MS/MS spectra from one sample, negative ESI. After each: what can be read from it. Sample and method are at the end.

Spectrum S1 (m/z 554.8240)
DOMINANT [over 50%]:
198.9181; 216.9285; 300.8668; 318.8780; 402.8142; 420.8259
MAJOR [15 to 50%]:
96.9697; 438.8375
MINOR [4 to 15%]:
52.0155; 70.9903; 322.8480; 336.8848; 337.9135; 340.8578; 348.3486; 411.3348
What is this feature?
Likely inorganic or metal-containing ion.

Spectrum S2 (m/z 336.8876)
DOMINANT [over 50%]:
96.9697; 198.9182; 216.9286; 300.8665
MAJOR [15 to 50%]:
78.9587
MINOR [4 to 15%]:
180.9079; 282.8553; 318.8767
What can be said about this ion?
Likely inorganic or metal-containing ion.

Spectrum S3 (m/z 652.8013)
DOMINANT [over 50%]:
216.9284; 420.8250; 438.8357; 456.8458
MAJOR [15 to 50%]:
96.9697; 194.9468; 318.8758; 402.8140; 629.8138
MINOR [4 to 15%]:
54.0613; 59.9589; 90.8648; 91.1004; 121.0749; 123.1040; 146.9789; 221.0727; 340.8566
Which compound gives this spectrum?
Likely inorganic or metal-containing ion.

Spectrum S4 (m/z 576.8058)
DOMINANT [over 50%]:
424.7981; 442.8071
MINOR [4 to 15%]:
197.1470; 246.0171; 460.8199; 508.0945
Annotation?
Likely inorganic or metal-containing ion.

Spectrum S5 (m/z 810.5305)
DOMINANT [over 50%]:
152.9955 [C3H6O5P-]; 281.2492 [C18H33O2-]
MAJOR [15 to 50%]:
78.9588 [O3P-]; 95.0357 [C2H7O4-]; 116.9492; 255.2322 [C16H31O2-]; 279.2344; 283.2647 [C18H35O2-]; 306.0181 [C13H9NO6P-]; 472.7667; 544.5239
What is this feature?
Ion formula probably C44H77NO10P-. Likely class: Glycerophospholipids.

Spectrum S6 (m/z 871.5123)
DOMINANT [over 50%]:
241.0119; 255.2331 [C16H31O2-]; 319.2645 [C21H35O2-]
MAJOR [15 to 50%]:
223.0030; 480.2935; 772.3832
MINOR [4 to 15%]:
66.9299; 70.9303; 92.9415; 95.0327; 118.8755; 135.0679; 149.0593; 216.9298; 352.0984; 414.4825; 847.9000
Annotation?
Probably PI 34:1, C43H81O13P, as [M+Cl]-. Another ion of the same compound would help confirm this.

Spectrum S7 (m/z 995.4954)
DOMINANT [over 50%]:
96.9697 [H2O4P-]
MAJOR [15 to 50%]:
78.9587 [O3P-]; 799.5400
MINOR [4 to 15%]:
600.0643
Best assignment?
Ion formula probably C47H81O18P2-.

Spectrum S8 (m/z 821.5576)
DOMINANT [over 50%]:
281.2488 [C18H33O2-]; 377.2447; 821.5531 [precursor]
MAJOR [15 to 50%]:
241.0113 [C6H10O8P-]
MINOR [4 to 15%]:
244.2670; 255.2341 [C16H31O2-]; 300.8900; 451.5135; 493.7718; 548.8247
Best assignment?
A weak lead: PI O-34:1, C43H83O12P, [M-H]-.

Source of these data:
Species: Homo sapiens
MS platform: Thermo Q Exactive Orbitrap
Sample: method: negative polarity, reversed-phase C18; extract: butanol-methanol (1:1); material: LNCaP AI cells; strain: LNCaP AI; chromatography: Reversed phase; Acquity CSH C18 (100 x 2.1mm, 1.7um)
Study: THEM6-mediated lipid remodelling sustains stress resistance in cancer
